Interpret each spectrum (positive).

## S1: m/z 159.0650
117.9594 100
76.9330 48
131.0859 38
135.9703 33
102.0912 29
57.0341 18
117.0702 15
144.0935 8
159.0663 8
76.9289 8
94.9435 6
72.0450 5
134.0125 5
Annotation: Reads as inorganic or metal-containing ion. Eluted at 367 s.

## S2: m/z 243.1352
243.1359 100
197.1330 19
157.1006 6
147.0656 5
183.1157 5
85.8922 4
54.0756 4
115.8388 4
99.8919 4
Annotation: Best ion formula, uncertain: C14H20NaO2+. A better scan would help confirm this. Eluted at 368 s.

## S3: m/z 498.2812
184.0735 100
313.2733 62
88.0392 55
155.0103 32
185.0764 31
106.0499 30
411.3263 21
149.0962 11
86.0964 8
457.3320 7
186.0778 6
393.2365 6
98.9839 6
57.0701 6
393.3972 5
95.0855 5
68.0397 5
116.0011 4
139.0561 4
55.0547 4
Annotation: A weak lead: LPS 16:0, C22H44NO9P, [M+H]+. Eluted at 368 s.
Annotated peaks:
  55.0547 = C4H7+
  57.0701 = C4H9+
  86.0964 = C5H12N+
  88.0392 = C3H6NO2+
  95.0855 = C7H11+
  98.9839 = H4O4P+
  106.0499 = C3H8NO3+
  149.0962 = C10H13O+
  155.0103 = C3H8O5P+
  184.0735 = C5H15NO4P+
  313.2733 = C19H37O3+ (C3H8NO6P lost)

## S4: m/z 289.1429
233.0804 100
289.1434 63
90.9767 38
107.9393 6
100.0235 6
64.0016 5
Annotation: Best ion formula, uncertain: C17H21O4+. Eluted at 371 s.
Annotated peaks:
  233.0804 = C13H13O4+ (C4H8 lost)
  289.1434 = precursor

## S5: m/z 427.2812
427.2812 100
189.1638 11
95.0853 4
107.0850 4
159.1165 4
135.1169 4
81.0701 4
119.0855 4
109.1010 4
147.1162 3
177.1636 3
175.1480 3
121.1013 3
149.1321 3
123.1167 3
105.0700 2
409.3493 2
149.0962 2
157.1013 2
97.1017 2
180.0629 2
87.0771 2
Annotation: Best ion formula, uncertain: C20H44O7P+. May be an in-source fragment. Eluted at 372 s.
Annotated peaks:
  81.0701 = C6H9+
  95.0853 = C7H11+
  97.1017 = C7H13+
  105.0700 = C8H9+
  107.0850 = C8H11+
  109.1010 = C8H13+
  119.0855 = C9H11+
  121.1013 = C9H13+
  123.1167 = C9H15+
  135.1169 = C10H15+
  147.1162 = C11H15+
  149.0962 = C10H13O+
  149.1321 = C11H17+
  157.1013 = C12H13+
  159.1165 = C12H15+
  175.1480 = C13H19+
  177.1636 = C13H21+
  189.1638 = C14H21+
  427.2812 = precursor

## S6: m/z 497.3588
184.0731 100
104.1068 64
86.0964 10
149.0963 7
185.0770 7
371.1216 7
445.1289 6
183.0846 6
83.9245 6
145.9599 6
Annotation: Fragments with one fitting formula: 149.0963 C10H13O+, 104.1068 C5H14NO+, 86.0964 C5H12N+. Eluted at 374 s.

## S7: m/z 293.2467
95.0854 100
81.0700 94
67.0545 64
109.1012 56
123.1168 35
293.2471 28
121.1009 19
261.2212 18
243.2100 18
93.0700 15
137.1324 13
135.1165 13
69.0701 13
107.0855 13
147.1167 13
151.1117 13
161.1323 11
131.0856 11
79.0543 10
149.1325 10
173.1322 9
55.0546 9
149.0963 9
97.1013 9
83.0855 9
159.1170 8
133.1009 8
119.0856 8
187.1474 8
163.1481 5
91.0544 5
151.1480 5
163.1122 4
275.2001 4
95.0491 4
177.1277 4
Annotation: A weak lead: FA 18:3 methyl ester, C19H32O2, [M+H]+. Eluted at 374 s.
Annotated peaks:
  55.0546 = C4H7+
  67.0545 = C5H7+
  69.0701 = C5H9+
  79.0543 = C6H7+
  81.0700 = C6H9+
  83.0855 = C6H11+
  91.0544 = C7H7+
  93.0700 = C7H9+
  95.0854 = C7H11+ (C12H22O2 lost)
  97.1013 = C7H13+ (C12H20O2 lost)
  107.0855 = C8H11+ (C11H22O2 lost)
  109.1012 = C8H13+ (C11H20O2 lost)
  119.0856 = C9H11+ (C10H22O2 lost)
  121.1009 = C9H13+ (C10H20O2 lost)
  123.1168 = C9H15+ (C10H18O2 lost)
  131.0856 = C10H11+ (C9H22O2 lost)
  133.1009 = C10H13+ (C9H20O2 lost)
  135.1165 = C10H15+ (C9H18O2 lost)
  137.1324 = C10H17+ (C9H16O2 lost)
  147.1167 = C11H15+ (C8H18O2 lost)
  149.0963 = C10H13O+ (C9H20O lost)
  149.1325 = C11H17+ (C8H16O2 lost)
  151.1117 = C10H15O+ (C9H18O lost)
  151.1480 = C11H19+ (C8H14O2 lost)
  159.1170 = C12H15+ (C7H18O2 lost)
  161.1323 = C12H17+ (C7H16O2 lost)
  163.1122 = C11H15O+ (C8H18O lost)
  163.1481 = C12H19+ (C7H14O2 lost)
  243.2100 = C18H27+ (CH6O2 lost)
  261.2212 = C18H29O+ (CH4O lost)
  293.2471 = precursor

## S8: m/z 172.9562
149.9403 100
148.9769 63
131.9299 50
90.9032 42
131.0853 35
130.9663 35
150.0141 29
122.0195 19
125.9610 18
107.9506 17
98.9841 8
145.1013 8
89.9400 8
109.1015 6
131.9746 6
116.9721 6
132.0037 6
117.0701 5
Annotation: Reads as inorganic or metal-containing ion. Eluted at 375 s.

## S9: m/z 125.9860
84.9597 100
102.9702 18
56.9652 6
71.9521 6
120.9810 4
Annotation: Probably not a sample metabolite as such: calcium adduct ion, CaC3H4NO2+. Eluted at 382 s.

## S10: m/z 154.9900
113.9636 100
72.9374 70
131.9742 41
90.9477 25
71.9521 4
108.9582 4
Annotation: Reads as inorganic or metal-containing ion. Eluted at 384 s.

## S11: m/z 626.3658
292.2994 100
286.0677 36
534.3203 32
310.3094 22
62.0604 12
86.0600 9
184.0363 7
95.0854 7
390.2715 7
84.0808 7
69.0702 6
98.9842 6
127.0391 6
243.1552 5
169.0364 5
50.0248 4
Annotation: Best ion formula, uncertain: C29H57NO11P+. Eluted at 384 s.
Annotated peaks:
  62.0604 = C2H8NO+
  69.0702 = C5H9+
  84.0808 = C5H10N+
  86.0600 = C4H8NO+
  95.0854 = C7H11+
  98.9842 = H4O4P+
  127.0391 = C6H7O3+
  184.0363 = C4H11NO5P+
  286.0677 = C8H17NO8P+
  292.2994 = C20H38N+
  310.3094 = C20H40NO+
  534.3203 = C26H49NO8P+ (C3H8O3 lost)

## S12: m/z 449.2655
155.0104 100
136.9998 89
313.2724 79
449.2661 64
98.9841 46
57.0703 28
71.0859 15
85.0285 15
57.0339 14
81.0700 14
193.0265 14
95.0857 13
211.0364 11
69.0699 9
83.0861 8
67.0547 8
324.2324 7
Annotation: Best ion formula, uncertain: C22H42O7P+. Another ion of the same compound would help confirm this. Eluted at 385 s.
Annotated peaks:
  57.0339 = C3H5O+
  57.0703 = C4H9+
  67.0547 = C5H7+
  69.0699 = C5H9+
  71.0859 = C5H11+
  81.0700 = C6H9+
  83.0861 = C6H11+
  85.0285 = C4H5O2+
  95.0857 = C7H11+
  98.9841 = H4O4P+
  136.9998 = C3H6O4P+
  155.0104 = C3H8O5P+
  193.0265 = C6H10O5P+
  211.0364 = C6H12O6P+
  313.2724 = C19H37O3+ (C3H5O4P lost)
  449.2661 = precursor

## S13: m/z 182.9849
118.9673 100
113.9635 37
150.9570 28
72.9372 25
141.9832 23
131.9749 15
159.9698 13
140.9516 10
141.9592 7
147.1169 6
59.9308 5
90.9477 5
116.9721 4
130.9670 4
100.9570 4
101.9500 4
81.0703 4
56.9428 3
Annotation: Reads as inorganic or metal-containing ion. Eluted at 386 s.

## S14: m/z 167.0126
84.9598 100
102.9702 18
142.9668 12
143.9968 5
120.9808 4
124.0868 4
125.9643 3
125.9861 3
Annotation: Reads as inorganic or metal-containing ion. Eluted at 387 s.

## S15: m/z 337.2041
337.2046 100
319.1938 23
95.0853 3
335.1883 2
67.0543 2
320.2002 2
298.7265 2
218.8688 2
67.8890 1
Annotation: Mass differences fit H2O to 319.1938. Fragments with one fitting formula: 95.0853 C7H11+, 67.0543 C5H7+. Tentative formulas, best first: C19H30ClN2O+, score 0.32. Eluted at 387 s.

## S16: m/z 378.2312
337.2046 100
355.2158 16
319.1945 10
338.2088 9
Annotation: Tentative formulas, best first: C18H36NO5S+, score 0.10. Eluted at 388 s.

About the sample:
Organism or sample type: Mus musculus
Acquired on: Q Exactive
Run details: extract: methanol-water (1:1); sleep: ad libitum; treatment: BBS (control); method: C18 reverse phase, positive mode, Q Exactive; time: post stress; latitude and longitude as deposited: 42.06 N, 87.67 W; strain: C57BL/6N; material: stool
Study: ONR Primary - Stool
